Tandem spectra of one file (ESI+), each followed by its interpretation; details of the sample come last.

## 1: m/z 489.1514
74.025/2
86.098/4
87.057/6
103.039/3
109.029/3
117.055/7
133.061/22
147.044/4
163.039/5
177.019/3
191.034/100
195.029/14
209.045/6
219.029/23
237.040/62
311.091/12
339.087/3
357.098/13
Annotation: Small ions: 117.055 C5H9O3+. Ranked ion formulas (unconfirmed): C23H25N2O10+ 0.34. Eluted at 8.7 min.

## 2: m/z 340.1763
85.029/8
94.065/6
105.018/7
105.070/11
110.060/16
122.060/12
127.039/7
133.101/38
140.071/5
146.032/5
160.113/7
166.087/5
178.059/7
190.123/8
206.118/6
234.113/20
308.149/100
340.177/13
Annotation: Losses from the precursor: CH4O to 308.149. Best ion formula, uncertain: C17H26NO6+. Eluted at 9.0 min.

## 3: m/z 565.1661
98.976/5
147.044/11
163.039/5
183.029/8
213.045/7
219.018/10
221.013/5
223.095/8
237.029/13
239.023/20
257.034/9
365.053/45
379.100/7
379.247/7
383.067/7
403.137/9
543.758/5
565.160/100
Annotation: Not annotated. Eluted at 9.0 min.

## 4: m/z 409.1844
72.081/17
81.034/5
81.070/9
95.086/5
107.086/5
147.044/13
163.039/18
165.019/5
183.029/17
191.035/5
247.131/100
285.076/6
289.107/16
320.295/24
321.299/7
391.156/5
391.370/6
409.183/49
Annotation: Losses from the precursor: C6H10O5 to 247.131. Small ions: 81.070 C6H9+, 81.034 C5H5O+, 72.081 C4H10N+. Eluted at 9.2 min.

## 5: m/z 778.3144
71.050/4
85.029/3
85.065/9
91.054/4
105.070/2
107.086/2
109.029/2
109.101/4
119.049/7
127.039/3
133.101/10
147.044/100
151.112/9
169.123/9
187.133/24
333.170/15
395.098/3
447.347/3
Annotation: Likely formula C34H48O19 ([M+NH4]+, ion C34H52NO19+). This ion alone may not settle the call. Eluted at 9.3 min.

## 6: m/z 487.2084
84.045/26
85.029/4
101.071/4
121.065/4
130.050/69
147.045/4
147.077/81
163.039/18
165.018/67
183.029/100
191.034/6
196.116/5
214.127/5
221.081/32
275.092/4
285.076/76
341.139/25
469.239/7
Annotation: Small ions: 147.077 C5H11N2O3+, 130.050 C5H8NO3+, 84.045 C4H6NO+. Possible markers: 84.045 (glutamate or glutamine fragment). Ranked ion formulas (unconfirmed): C25H31N2O8+ 0.48. Eluted at 9.4 min.

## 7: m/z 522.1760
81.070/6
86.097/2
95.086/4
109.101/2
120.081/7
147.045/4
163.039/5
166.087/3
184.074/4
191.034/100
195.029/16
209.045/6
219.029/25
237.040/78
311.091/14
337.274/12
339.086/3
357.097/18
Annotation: Small ions: 120.081 C8H10N+, 81.070 C6H9+. Ranked ion formulas (unconfirmed): C28H28NO9+ 0.62. Eluted at 9.4 min.

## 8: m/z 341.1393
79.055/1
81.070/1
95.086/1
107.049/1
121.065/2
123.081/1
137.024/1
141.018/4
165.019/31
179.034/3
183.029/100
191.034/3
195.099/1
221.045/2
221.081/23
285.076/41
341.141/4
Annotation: Losses from the precursor: C4H8 to 285.076. Likely 6-Prenylnaringenin, CC(C)=CCc1c(O)cc2c(c1O)C(=O)CC(c1ccc(O)cc1)O2 or a close isomer (C20H20O5, [M+H]+). Class: Flavonoids. Eluted at 9.7 min.
Structure candidates for C20H20O5 [M+H]+, most likely first: 8-Prenylnaringenin, CC(C)=CCc1c(O)cc(O)c2c1OC(c1ccc(O)cc1)CC2=O (30%); 6-Prenylnaringenin, CC(C)=CCc1c(O)cc2c(c1O)C(=O)CC(c1ccc(O)cc1)O2 (21%); something else (49%)

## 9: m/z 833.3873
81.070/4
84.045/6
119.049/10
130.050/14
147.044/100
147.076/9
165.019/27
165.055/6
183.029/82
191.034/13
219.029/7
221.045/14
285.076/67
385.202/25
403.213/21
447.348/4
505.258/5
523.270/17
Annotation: Small ions: 147.076 C5H11N2O3+, 130.050 C5H8NO3+, 84.045 C4H6NO+. Eluted at 10.5 min.

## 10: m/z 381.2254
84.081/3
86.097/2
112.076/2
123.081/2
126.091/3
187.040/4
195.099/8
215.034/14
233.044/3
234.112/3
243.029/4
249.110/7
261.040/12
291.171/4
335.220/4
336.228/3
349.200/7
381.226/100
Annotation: Losses from the precursor: CH4O to 349.200, CH2O2 to 335.220. Small ions: 126.091 C7H12NO+, 123.081 C8H11O+, 112.076 C6H10NO+, 86.097 C5H12N+, 84.081 C5H10N+. Possible markers: 84.081 (lysine or pipecolate immonium). Eluted at 10.8 min.

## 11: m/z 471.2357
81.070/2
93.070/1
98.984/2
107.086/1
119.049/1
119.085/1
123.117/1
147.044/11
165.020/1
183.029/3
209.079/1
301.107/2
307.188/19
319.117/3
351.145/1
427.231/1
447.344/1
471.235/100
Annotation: Best ion formula, uncertain: C25H36NaO7+. Eluted at 11.2 min.

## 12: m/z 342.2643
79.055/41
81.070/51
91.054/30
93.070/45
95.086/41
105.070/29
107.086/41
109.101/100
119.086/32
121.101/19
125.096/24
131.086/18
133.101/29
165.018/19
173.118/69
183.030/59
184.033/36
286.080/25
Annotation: Likely formula C19H32O4 ([M+NH4]+, ion C19H36NO4+). Eluted at 12.2 min.

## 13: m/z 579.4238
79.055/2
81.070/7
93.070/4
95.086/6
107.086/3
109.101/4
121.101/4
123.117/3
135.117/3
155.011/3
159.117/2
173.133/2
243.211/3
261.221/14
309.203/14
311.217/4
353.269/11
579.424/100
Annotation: Small ions: 135.117 C10H15+, 123.117 C9H15+, 121.101 C9H13+, 109.101 C8H13+, 107.086 C8H11+, 95.086 C7H11+, 93.070 C7H9+, 81.070 C6H9+. Eluted at 12.7 min.

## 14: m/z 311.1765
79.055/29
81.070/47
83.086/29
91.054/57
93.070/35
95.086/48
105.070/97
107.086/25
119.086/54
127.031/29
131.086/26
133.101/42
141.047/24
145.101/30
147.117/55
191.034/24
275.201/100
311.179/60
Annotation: Losses from the precursor: HCl to 275.201. Best ion formula, uncertain: C18H28ClO2+. Eluted at 13.0 min.

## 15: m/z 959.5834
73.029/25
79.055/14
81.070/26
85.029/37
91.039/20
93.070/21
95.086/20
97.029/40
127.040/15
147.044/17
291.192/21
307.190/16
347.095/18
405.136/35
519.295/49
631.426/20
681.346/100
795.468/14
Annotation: Small ions: 127.040 C6H7O3+, 97.029 C5H5O2+, 95.086 C7H11+, 93.070 C7H9+, 91.039 C3H7O3+, 85.029 C4H5O2+, 81.070 C6H9+, 73.029 C3H5O2+. Eluted at 13.1 min.

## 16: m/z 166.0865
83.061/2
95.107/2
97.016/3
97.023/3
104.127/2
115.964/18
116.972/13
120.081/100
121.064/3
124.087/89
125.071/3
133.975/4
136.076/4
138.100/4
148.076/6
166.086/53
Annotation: Losses from the precursor: CH2O2 to 120.081. The ion is C9H12NO2+. Eluted at 14.4 min.

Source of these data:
Species: Solanum lycopersicum
Mass spectrometer: Q Exactive
This injection: extract: methanol-water (1:1); material: Core; method: Scherzo column, positive ESI, Q Exactive
Data set: Tomato Endophyte Positive Mode
